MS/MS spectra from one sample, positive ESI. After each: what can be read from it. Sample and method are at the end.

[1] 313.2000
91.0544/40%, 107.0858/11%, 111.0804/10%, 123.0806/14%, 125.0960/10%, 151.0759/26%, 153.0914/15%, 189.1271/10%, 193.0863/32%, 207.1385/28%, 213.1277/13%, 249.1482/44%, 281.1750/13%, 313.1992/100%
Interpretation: Candidate ion formulas, none certain: C17H29O5+ (84% of fragment height). Under C17H29O5+: peaks explained: 281.1750 C16H25O4+, 249.1482 C15H21O3+, 213.1277 C15H17O+, 207.1385 C13H19O2+, 153.0914 C9H13O2+, 151.0759 C9H11O2+, 125.0960 C8H13O+, 123.0806 C8H11O+, 111.0804 C7H11O+, 107.0858 C8H11+, 91.0544 C7H7+. Precursor loses CH4O to 281.1750. RT 7.5 min.

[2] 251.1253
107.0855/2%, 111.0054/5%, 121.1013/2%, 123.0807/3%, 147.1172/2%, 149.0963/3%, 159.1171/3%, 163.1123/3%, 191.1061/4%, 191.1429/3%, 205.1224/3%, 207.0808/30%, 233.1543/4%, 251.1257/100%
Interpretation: Ion formula probably C12H20NaO4+. This scan alone may not settle the call. RT 7.5 min.

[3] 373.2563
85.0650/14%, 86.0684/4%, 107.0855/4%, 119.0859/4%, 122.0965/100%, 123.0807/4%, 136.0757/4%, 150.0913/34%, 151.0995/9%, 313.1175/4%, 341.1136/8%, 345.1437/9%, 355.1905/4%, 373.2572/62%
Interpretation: Ion formula probably C18H38NaO6+. This ion alone may not settle the call. RT 7.5 min.

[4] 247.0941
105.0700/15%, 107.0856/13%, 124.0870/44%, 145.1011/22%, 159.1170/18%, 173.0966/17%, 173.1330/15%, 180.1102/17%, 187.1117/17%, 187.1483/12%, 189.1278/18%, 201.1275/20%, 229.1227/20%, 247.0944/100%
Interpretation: Ion C12H16NaO4+, likely [M+Na]+ of C12H16O4; structure open. RT 7.5 min.
Annotated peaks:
  m/z 105.0700 C8H9+
  m/z 107.0856 C8H11+
  m/z 145.1011 C11H13+
  m/z 173.0966 C12H13O+ (H3NaO3 lost)
  m/z 247.0944 C12H16NaO4+ precursor

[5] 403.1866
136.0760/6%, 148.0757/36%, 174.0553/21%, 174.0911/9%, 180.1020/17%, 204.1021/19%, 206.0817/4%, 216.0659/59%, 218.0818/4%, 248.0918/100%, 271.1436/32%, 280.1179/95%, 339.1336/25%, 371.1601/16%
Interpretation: Ion C21H27N2O6+, likely [M+H]+ of C21H26N2O6; structure open. RT 7.5 min.
Annotated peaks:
  m/z 136.0760 C8H10NO+
  m/z 148.0757 C9H10NO+
  m/z 174.0553 C10H8NO2+
  m/z 174.0911 C11H12NO+
  m/z 180.1020 C10H14NO2+
  m/z 204.1021 C12H14NO2+
  m/z 216.0659 C12H10NO3+
  m/z 218.0818 C12H12NO3+
  m/z 248.0918 C13H14NO4+
  m/z 271.1436 C16H19N2O2+
  m/z 280.1179 C14H18NO5+
  m/z 339.1336 C19H19N2O4+ (C2H8O2 lost)
  m/z 371.1601 C20H23N2O5+ (CH4O lost)

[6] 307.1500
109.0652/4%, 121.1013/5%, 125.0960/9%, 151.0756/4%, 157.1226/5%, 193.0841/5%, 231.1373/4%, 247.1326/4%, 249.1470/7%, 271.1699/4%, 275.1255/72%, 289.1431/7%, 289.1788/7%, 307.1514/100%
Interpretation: Ion C15H24NaO5+, likely [M+Na]+ of C15H24O5; structure open. This scan alone may not settle the call. RT 7.6 min.
Structure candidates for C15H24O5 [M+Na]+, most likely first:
  0.05 CC(C=O)C1CCC(C)C2CCC(C)(O)OOC12C=O
  0.05 Dihydroartemisinin, CC1CCC2C(C)C(O)OC3OC4(C)CCC1C32OO4
  0.03 CC1CCC2C(C)C(O)OC3OC4(C)OC32C1CC4O
  0.87 other
Annotated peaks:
  m/z 109.0652 C7H9O+
  m/z 121.1013 C9H13+
  m/z 125.0960 C8H13O+
  m/z 151.0756 C9H11O2+
  m/z 157.1226 C9H17O2+
  m/z 193.0841 C9H14NaO3+
  m/z 231.1373 C15H19O2+ (H5NaO3 lost)
  m/z 247.1326 C15H19O3+ (H5NaO2 lost)
  m/z 249.1470 C13H22NaO3+ (C2H2O2 lost)
  m/z 275.1255 C14H20NaO4+ (CH4O lost)
  m/z 307.1514 C15H24NaO5+ precursor

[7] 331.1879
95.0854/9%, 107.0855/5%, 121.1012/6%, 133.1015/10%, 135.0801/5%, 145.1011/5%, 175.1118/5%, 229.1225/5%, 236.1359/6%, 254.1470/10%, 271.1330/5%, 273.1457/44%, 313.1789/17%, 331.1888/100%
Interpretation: Ion formula probably C18H28NaO4+. RT 7.6 min.
Annotated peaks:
  m/z 95.0854 C7H11+
  m/z 107.0855 C8H11+
  m/z 121.1012 C9H13+
  m/z 133.1015 C10H13+
  m/z 135.0801 C9H11O+
  m/z 145.1011 C11H13+
  m/z 175.1118 C12H15O+
  m/z 229.1225 C15H17O2+
  m/z 273.1457 C15H22NaO3+ (C3H6O lost)
  m/z 313.1789 C18H26NaO3+ (H2O lost)
  m/z 331.1888 C18H28NaO4+ precursor

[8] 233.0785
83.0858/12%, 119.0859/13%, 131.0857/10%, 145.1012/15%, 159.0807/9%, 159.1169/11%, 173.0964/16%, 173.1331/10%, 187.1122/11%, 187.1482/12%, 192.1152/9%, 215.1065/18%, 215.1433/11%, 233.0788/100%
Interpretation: Ion C11H14NaO4+, likely [M+Na]+ of C11H14O4; structure open. RT 7.6 min.

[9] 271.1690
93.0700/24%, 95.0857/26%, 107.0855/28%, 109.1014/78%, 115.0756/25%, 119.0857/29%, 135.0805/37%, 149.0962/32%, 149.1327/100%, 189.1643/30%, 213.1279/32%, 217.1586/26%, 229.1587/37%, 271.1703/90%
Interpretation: Ion formula probably C18H23O2+. RT 7.6 min.
Annotated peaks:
  m/z 93.0700 C7H9+
  m/z 95.0857 C7H11+
  m/z 107.0855 C8H11+
  m/z 109.1014 C8H13+
  m/z 115.0756 C6H11O2+
  m/z 119.0857 C9H11+
  m/z 135.0805 C9H11O+
  m/z 149.0962 C10H13O+
  m/z 149.1327 C11H17+
  m/z 189.1643 C14H21+ (C4H2O2 lost)
  m/z 213.1279 C15H17O+ (C3H6O lost)
  m/z 217.1586 C15H21O+ (C3H2O lost)
  m/z 229.1587 C16H21O+ (C2H2O lost)
  m/z 271.1703 C18H23O2+ precursor

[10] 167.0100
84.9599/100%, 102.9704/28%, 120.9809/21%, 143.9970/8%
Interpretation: Likely calcium adduct ion: CaC3H8N2O2Na+. RT 7.6 min.

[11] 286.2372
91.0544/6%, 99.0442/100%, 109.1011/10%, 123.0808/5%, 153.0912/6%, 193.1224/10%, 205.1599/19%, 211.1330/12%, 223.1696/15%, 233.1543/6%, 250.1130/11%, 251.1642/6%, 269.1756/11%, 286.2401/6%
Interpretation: Ion formula probably C16H32NO3+. This scan alone may not settle the call. RT 7.7 min.
Annotated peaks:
  m/z 91.0544 C7H7+
  m/z 99.0442 C5H7O2+
  m/z 109.1011 C8H13+
  m/z 123.0808 C8H11O+
  m/z 153.0912 C9H13O2+
  m/z 205.1599 C14H21O+ (C2H11NO2 lost)
  m/z 223.1696 C14H23O2+ (C2H9NO lost)
  m/z 286.2401 C16H32NO3+ precursor

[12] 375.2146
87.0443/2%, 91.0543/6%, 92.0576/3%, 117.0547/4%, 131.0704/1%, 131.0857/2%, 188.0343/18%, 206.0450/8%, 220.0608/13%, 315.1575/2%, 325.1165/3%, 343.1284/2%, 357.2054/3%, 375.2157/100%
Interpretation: Ion C20H32NaO5+, likely [M+Na]+ of C20H32O5; structure open. RT 7.7 min.

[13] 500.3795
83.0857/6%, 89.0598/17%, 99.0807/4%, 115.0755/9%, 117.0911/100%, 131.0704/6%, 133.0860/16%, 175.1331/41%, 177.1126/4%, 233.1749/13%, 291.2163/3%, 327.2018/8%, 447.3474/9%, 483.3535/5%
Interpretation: [M+NH4]+ of C24H50O9; probably PPG (8), CC(O)COC(C)COC(C)COC(C)COC(C)COC(C)COC(C)COC(C)CO or a near isomer. Likely class: Organooxygen compounds. RT 7.8 min.
Structure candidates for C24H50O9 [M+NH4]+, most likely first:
  0.46 PPG (8), CC(O)COC(C)COC(C)COC(C)COC(C)COC(C)COC(C)COC(C)CO
  0.11 CC(O)COC(C)COC(C)COC(C)COCC(C)OCC(C)OCC(C)OCC(C)O
  0.07 OCCCOCCCOCCCOCCCOCCCOCCCOCCCOCCCO
  0.36 other
Annotated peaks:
  m/z 83.0857 C6H11+
  m/z 89.0598 C4H9O2+
  m/z 99.0807 C6H11O+
  m/z 115.0755 C6H11O2+
  m/z 117.0911 C6H13O2+
  m/z 131.0704 C6H11O3+
  m/z 133.0860 C6H13O3+
  m/z 175.1331 C9H19O3+
  m/z 177.1126 C8H17O4+
  m/z 233.1749 C12H25O4+
  m/z 327.2018 C14H31O8+
  m/z 483.3535 C24H51O9+ (NH3 lost)

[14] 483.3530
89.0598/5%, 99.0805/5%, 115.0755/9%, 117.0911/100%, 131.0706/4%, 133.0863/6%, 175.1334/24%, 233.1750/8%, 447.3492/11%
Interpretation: Tentatively PPG (8), CC(O)COC(C)COC(C)COC(C)COC(C)COC(C)COC(C)COC(C)CO (C24H50O9, [M+H]+). Likely class: Organooxygen compounds. RT 7.8 min.
Structure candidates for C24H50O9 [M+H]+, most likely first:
  0.61 PPG (8), CC(O)COC(C)COC(C)COC(C)COC(C)COC(C)COC(C)COC(C)CO
  0.06 CC(O)COC(C)COC(C)COC(C)COCC(C)OCC(C)OCC(C)OCC(C)O
  0.06 OCCCOCCCOCCCOCCCOCCCOCCCOCCCOCCCO
  0.27 other
Annotated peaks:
  m/z 89.0598 C4H9O2+
  m/z 99.0805 C6H11O+
  m/z 115.0755 C6H11O2+
  m/z 117.0911 C6H13O2+
  m/z 131.0706 C6H11O3+
  m/z 133.0863 C6H13O3+
  m/z 175.1334 C9H19O3+
  m/z 233.1750 C12H25O4+

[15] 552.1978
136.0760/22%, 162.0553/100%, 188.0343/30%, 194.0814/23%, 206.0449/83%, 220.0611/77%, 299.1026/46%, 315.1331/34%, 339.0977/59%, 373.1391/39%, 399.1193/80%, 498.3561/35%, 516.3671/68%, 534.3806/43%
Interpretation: Ion formula probably C28H30N3O9+. This ion alone may not settle the call. RT 7.8 min.
Annotated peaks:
  m/z 136.0760 C8H10NO+
  m/z 162.0553 C9H8NO2+
  m/z 188.0343 C10H6NO3+
  m/z 194.0814 C10H12NO3+
  m/z 206.0449 C10H8NO4+
  m/z 220.0611 C11H10NO4+
  m/z 299.1026 C16H15N2O4+
  m/z 315.1331 C17H19N2O4+
  m/z 339.0977 C18H15N2O5+
  m/z 373.1391 C19H21N2O6+
  m/z 399.1193 C20H19N2O7+

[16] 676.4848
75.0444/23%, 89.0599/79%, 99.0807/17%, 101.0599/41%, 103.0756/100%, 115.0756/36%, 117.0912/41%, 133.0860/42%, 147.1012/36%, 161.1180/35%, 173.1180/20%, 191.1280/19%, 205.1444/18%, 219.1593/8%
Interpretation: Ion C32H70NO13+, likely [M+NH4]+ of C32H66O13; structure open. RT 7.8 min.
Annotated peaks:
  m/z 75.0444 C3H7O2+
  m/z 89.0599 C4H9O2+
  m/z 99.0807 C6H11O+
  m/z 101.0599 C5H9O2+
  m/z 103.0756 C5H11O2+
  m/z 115.0756 C6H11O2+
  m/z 117.0912 C6H13O2+
  m/z 133.0860 C6H13O3+
  m/z 147.1012 C7H15O3+
  m/z 161.1180 C8H17O3+
  m/z 173.1180 C9H17O3+
  m/z 191.1280 C9H19O4+
  m/z 205.1444 C10H21O4+
  m/z 219.1593 C11H23O4+

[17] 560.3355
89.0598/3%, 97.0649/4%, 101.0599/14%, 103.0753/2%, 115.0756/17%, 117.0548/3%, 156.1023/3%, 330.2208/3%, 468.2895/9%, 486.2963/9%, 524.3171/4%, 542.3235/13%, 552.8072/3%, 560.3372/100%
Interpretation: Candidate ion formulas, none certain: C28H51NO8P+ (89% of fragment height). The first would be C28H50NO8P as [M+H]+. Under C28H51NO8P+: peaks explained: 542.3235 C28H49NO7P+, 486.2963 C25H45NO6P+, 468.2895 C25H43NO5P+, 330.2208 C17H33NO3P+, 156.1023 C8H14NO2+, 117.0548 C5H9O3+, 115.0756 C6H11O2+, 103.0753 C5H11O2+, 101.0599 C5H9O2+, 97.0649 C6H9O+. Precursor loses H2O to 542.3235. RT 7.8 min.

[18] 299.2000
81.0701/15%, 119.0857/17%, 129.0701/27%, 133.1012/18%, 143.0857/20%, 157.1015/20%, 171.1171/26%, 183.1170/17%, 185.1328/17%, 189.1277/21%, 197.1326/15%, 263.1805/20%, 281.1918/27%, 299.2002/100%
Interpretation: Ion formula C20H27O2+; adduct and structure open. RT 7.8 min.
Annotated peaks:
  m/z 81.0701 C6H9+
  m/z 119.0857 C9H11+
  m/z 129.0701 C10H9+
  m/z 133.1012 C10H13+
  m/z 143.0857 C11H11+
  m/z 157.1015 C12H13+
  m/z 171.1171 C13H15+
  m/z 183.1170 C14H15+
  m/z 185.1328 C14H17+
  m/z 189.1277 C13H17O+
  m/z 197.1326 C15H17+
  m/z 263.1805 C20H23+ (2 H2O lost)
  m/z 299.2002 C20H27O2+ precursor

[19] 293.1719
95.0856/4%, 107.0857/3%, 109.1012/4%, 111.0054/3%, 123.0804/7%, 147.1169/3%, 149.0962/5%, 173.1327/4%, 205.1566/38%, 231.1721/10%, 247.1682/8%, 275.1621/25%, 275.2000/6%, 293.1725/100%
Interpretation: Ion C15H26NaO4+, likely [M+Na]+ of C15H26O4; structure open. RT 7.8 min.
Annotated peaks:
  m/z 95.0856 C7H11+
  m/z 107.0857 C8H11+
  m/z 109.1012 C8H13+
  m/z 111.0054 C3H4NaO3+
  m/z 123.0804 C8H11O+
  m/z 147.1169 C11H15+
  m/z 149.0962 C10H13O+
  m/z 173.1327 C13H17+
  m/z 205.1566 C12H22NaO+ (C3H4O3 lost)
  m/z 231.1721 C14H24NaO+ (CH2O3 lost)
  m/z 247.1682 C14H24NaO2+ (CH2O2 lost)
  m/z 275.1621 C15H24NaO3+ (H2O lost)
  m/z 293.1725 C15H26NaO4+ precursor

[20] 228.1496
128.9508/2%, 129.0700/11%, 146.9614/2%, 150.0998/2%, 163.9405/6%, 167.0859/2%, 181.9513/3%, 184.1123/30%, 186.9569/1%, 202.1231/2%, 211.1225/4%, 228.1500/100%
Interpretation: Ion formula probably C14H18N3+. RT 7.9 min.
Structure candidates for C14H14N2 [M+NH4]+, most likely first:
  0.23 CC(C#N)C1CCC(C#N)c2ccccc21
  0.77 other
Annotated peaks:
  m/z 129.0700 C10H9+ (C4H9N3 lost)
  m/z 167.0859 C13H11+ (CH7N3 lost)
  m/z 184.1123 C13H14N+ (CH4N2 lost)
  m/z 211.1225 C14H15N2+ (NH3 lost)
  m/z 228.1500 C14H18N3+ precursor

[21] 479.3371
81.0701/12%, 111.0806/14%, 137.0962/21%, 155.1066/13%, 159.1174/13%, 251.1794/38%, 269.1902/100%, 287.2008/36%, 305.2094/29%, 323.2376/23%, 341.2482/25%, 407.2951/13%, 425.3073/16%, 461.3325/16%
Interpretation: Ion C28H47O6+, likely [M+H]+ of C28H46O6; structure open. RT 7.9 min.

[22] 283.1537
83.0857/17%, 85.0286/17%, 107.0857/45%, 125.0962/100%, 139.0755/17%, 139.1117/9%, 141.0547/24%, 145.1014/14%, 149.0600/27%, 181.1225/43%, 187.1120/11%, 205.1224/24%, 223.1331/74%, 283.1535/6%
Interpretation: Ion C15H23O5+, likely [M+H]+ of C15H22O5; structure open. RT 7.9 min.
Annotated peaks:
  m/z 83.0857 C6H11+
  m/z 85.0286 C4H5O2+
  m/z 107.0857 C8H11+
  m/z 125.0962 C8H13O+
  m/z 139.0755 C8H11O2+
  m/z 139.1117 C9H15O+
  m/z 141.0547 C7H9O3+
  m/z 145.1014 C11H13+
  m/z 149.0600 C9H9O2+
  m/z 181.1225 C11H17O2+
  m/z 187.1120 C13H15O+ (C2H8O4 lost)
  m/z 205.1224 C13H17O2+ (C2H6O3 lost)
  m/z 223.1331 C13H19O3+ (C2H4O2 lost)
  m/z 283.1535 C15H23O5+ precursor

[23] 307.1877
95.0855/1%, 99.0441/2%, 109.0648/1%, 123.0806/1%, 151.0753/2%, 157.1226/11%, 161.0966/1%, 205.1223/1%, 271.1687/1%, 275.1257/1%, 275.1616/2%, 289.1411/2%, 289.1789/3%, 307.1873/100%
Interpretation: Ion formula probably C16H28NaO4+. The call may need more than this one scan. RT 8.0 min.
Annotated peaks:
  m/z 95.0855 C7H11+
  m/z 99.0441 C5H7O2+
  m/z 109.0648 C7H9O+
  m/z 123.0806 C8H11O+
  m/z 151.0753 C9H11O2+
  m/z 157.1226 C9H17O2+
  m/z 161.0966 C11H13O+
  m/z 205.1223 C13H17O2+
  m/z 275.1616 C15H24NaO3+ (CH4O lost)
  m/z 289.1789 C16H26NaO3+ (H2O lost)
  m/z 307.1873 C16H28NaO4+ precursor

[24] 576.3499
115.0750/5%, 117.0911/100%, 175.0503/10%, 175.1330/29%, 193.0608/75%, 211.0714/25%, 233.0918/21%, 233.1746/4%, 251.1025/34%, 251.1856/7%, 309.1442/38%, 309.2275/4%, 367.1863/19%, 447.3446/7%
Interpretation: Ion C27H50N3O10+, likely [M+NH4]+ of C27H46N2O10; structure open. This ion alone may not settle the call. RT 8.0 min.
Annotated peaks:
  m/z 115.0750 C6H11O2+
  m/z 117.0911 C6H13O2+
  m/z 175.0503 C9H7N2O2+
  m/z 175.1330 C9H19O3+
  m/z 193.0608 C9H9N2O3+
  m/z 211.0714 C9H11N2O4+
  m/z 233.0918 C12H13N2O3+
  m/z 233.1746 C12H25O4+
  m/z 251.1025 C12H15N2O4+
  m/z 251.1856 C12H27O5+
  m/z 309.1442 C15H21N2O5+
  m/z 447.3446 C23H47N2O6+

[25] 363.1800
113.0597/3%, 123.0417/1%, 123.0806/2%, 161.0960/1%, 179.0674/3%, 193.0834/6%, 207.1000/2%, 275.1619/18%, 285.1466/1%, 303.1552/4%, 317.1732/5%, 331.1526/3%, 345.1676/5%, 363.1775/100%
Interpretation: Ion C18H28NaO6+, likely [M+Na]+ of C18H28O6; structure open. RT 8.0 min.
Annotated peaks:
  m/z 113.0597 C6H9O2+
  m/z 123.0417 C5H8NaO2+
  m/z 123.0806 C8H11O+
  m/z 161.0960 C11H13O+
  m/z 179.0674 C8H12NaO3+
  m/z 193.0834 C9H14NaO3+
  m/z 207.1000 C10H16NaO3+
  m/z 275.1619 C15H24NaO3+ (C3H4O3 lost)
  m/z 285.1466 C16H22NaO3+ (C2H6O3 lost)
  m/z 317.1732 C17H26NaO4+ (CH2O2 lost)
  m/z 331.1526 C17H24NaO5+ (CH4O lost)
  m/z 345.1676 C18H26NaO5+ (H2O lost)
  m/z 363.1775 C18H28NaO6+ precursor

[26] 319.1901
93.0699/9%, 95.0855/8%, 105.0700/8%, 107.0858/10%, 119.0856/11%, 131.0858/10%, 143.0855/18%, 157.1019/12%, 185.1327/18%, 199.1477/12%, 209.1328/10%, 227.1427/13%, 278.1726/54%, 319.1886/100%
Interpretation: By mass alone: 157.1019 C12H13+, 143.0855 C11H11+, 131.0858 C10H11+, 119.0856 C9H11+, 107.0858 C8H11+, 105.0700 C8H9+, 95.0855 C7H11+, 93.0699 C7H9+. RT 8.0 min.

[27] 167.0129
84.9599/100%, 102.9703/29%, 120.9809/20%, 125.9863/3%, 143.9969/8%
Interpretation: Likely inorganic or metal-containing ion. RT 8.0 min.

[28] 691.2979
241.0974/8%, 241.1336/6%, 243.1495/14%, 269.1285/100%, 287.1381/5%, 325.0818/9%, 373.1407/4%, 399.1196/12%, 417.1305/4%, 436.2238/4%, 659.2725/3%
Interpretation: Ion formula probably C36H43N4O10+. RT 8.0 min.
Annotated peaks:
  m/z 241.0974 C14H13N2O2+
  m/z 241.1336 C15H17N2O+
  m/z 243.1495 C15H19N2O+
  m/z 269.1285 C16H17N2O2+
  m/z 287.1381 C16H19N2O3+
  m/z 325.0818 C17H13N2O5+
  m/z 373.1407 C19H21N2O6+
  m/z 399.1196 C20H19N2O7+
  m/z 417.1305 C20H21N2O8+
  m/z 436.2238 C25H30N3O4+

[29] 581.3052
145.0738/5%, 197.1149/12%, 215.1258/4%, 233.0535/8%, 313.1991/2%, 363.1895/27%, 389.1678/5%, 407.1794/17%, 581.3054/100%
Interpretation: Ion C27H46N2NaO10+, likely [M+Na]+ of C27H46N2O10; structure open. RT 8.0 min.
Annotated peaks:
  m/z 145.0738 C7H10N2Na+
  m/z 197.1149 C9H18NaO3+
  m/z 215.1258 C9H20NaO4+
  m/z 233.0535 C9H10N2NaO4+
  m/z 313.1991 C15H30NaO5+
  m/z 363.1895 C17H28N2NaO5+
  m/z 389.1678 C18H26N2NaO6+
  m/z 407.1794 C18H28N2NaO7+
  m/z 581.3054 C27H46N2NaO10+ precursor

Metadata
Sample origin: Pseudo-nitzschia delicatissima
Instrument: Q-Exactive
Study design: Untargeted metabolomics of dissolved organic matter from cultures of five Pseudo-nitzschia species and from coastal seawater samples. Cultures were sampled as filtered (DOM) or unfiltered material, alongside culture medium and procedure blanks.
Preparation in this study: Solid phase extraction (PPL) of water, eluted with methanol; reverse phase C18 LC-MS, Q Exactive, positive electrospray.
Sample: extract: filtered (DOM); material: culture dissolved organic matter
Data set: Pseudonitzschia Metabolomes
